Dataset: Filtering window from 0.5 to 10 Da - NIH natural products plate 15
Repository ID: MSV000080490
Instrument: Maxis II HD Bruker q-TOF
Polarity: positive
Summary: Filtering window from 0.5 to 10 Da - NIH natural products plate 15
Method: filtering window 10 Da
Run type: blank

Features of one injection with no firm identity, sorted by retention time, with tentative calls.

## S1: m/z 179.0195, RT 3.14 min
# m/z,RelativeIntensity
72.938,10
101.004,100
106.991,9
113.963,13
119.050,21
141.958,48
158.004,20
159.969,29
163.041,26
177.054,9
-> Best ion formula, uncertain: C4H12NaO2S2+. Another ion of the same compound would help confirm this.

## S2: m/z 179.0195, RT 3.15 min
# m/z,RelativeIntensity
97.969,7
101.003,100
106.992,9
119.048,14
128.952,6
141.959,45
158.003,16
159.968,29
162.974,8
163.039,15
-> Best ion formula, uncertain: C4H12NaO2S2+. Another ion of the same compound would help confirm this.

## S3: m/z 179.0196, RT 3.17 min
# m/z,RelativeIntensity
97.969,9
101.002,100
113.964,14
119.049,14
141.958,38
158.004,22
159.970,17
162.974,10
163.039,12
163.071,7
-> Best ion formula, uncertain: C4H12NaO2S2+. Another ion of the same compound would help confirm this.

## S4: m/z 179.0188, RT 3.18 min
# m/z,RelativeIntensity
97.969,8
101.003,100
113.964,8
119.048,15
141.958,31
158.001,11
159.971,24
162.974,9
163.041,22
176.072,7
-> Composition C4H12NaO2S2+; not identified further. Another ion of the same compound would help confirm this.

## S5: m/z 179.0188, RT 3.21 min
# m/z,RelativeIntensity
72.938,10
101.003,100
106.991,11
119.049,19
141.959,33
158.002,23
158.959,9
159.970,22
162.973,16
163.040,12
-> Composition C4H12NaO2S2+; not identified further. Another ion of the same compound would help confirm this.

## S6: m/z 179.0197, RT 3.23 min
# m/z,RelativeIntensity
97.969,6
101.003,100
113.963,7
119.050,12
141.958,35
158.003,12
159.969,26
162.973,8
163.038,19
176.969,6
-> Best ion formula, uncertain: C4H12NaO2S2+. Another ion of the same compound would help confirm this.

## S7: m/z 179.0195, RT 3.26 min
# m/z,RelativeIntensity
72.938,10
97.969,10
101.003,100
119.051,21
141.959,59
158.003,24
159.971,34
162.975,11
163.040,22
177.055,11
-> Best ion formula, uncertain: C4H12NaO2S2+. A better scan would help confirm this.

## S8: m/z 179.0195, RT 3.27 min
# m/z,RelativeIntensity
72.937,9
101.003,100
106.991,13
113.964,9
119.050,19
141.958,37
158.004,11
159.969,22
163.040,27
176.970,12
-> Best ion formula, uncertain: C4H12NaO2S2+. A better scan would help confirm this.

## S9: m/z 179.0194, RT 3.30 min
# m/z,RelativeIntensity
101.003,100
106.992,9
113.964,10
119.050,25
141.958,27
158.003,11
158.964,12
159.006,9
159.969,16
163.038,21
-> Best ion formula, uncertain: C4H12NaO2S2+. A better scan would help confirm this.

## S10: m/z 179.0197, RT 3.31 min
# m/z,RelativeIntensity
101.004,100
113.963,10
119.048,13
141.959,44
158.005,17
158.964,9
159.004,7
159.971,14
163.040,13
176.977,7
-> Best ion formula, uncertain: C4H12NaO2S2+. A better scan would help confirm this.

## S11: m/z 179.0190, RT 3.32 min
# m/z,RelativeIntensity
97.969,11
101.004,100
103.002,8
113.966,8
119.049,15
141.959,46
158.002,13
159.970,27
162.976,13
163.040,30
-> Best ion formula, uncertain: C4H12NaO2S2+. A better scan would help confirm this.

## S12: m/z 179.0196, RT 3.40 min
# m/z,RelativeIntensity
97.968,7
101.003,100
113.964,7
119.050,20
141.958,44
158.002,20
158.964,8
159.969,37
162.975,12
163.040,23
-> Best ion formula, uncertain: C4H12NaO2S2+. A better scan would help confirm this.

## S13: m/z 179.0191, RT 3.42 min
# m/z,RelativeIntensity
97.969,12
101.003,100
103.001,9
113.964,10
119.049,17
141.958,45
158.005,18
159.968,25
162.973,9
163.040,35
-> Composition C4H12NaO2S2+; not identified further. A better scan would help confirm this.

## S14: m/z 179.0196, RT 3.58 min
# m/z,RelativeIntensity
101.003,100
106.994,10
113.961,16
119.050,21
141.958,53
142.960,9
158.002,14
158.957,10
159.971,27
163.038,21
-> Composition C4H12NaO2S2+; not identified further. A better scan would help confirm this.

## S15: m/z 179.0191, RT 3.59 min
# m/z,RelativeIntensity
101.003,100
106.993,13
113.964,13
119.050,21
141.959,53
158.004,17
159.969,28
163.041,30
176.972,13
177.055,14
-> Composition C4H12NaO2S2+; not identified further. A better scan would help confirm this.

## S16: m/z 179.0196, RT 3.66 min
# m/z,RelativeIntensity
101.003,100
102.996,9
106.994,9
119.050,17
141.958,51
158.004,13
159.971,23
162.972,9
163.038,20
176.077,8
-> Composition C4H12NaO2S2+; not identified further. A better scan would help confirm this.

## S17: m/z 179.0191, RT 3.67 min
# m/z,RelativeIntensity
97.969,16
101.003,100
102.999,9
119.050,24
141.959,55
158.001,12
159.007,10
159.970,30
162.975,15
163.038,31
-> Composition C4H12NaO2S2+; not identified further. A better scan would help confirm this.

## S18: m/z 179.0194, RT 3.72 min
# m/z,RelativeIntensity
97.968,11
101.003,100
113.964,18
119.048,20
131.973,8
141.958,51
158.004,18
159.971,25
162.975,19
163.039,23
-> Best ion formula, uncertain: C4H12NaO2S2+. A better scan would help confirm this.

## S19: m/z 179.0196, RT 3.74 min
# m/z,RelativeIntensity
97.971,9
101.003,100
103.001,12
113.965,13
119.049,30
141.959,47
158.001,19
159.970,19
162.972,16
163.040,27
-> Best ion formula, uncertain: C4H12NaO2S2+. A better scan would help confirm this.

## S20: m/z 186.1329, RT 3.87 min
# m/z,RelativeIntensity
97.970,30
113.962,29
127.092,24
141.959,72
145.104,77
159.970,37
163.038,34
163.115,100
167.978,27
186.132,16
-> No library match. No confident formula.

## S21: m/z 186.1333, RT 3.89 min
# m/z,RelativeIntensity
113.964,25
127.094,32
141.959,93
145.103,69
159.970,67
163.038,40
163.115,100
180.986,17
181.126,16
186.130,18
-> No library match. No confident formula.

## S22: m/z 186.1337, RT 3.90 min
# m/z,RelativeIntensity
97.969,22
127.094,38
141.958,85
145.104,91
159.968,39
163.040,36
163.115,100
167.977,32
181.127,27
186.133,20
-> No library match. No confident formula.

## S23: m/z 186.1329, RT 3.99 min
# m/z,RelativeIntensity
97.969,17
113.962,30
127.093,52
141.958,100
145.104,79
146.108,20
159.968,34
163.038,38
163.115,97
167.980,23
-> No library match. No confident formula.

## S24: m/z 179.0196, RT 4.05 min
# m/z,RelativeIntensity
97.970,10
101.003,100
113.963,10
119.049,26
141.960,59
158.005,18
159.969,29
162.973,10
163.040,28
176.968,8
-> Best ion formula, uncertain: C4H12NaO2S2+. A better scan would help confirm this.

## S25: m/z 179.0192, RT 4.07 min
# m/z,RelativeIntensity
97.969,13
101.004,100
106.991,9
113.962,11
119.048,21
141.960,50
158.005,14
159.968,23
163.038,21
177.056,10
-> Best ion formula, uncertain: C4H12NaO2S2+. A better scan would help confirm this.

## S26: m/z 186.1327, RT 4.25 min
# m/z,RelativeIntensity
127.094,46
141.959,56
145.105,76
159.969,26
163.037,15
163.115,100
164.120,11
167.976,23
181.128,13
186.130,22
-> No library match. No confident formula.

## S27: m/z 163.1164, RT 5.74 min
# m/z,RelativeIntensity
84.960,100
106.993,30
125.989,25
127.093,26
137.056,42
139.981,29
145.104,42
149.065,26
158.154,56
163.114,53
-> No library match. No confident formula. Losses from the precursor: H2O to 145.104.

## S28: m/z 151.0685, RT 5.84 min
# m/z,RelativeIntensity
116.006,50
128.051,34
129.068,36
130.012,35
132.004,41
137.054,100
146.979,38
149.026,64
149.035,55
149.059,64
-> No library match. No confident formula.

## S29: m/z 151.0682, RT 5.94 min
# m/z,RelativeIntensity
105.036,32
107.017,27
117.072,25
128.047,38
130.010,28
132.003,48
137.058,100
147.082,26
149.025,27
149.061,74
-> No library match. No confident formula.

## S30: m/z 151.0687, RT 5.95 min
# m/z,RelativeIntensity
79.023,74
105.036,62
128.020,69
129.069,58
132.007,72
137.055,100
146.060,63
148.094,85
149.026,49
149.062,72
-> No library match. No confident formula.
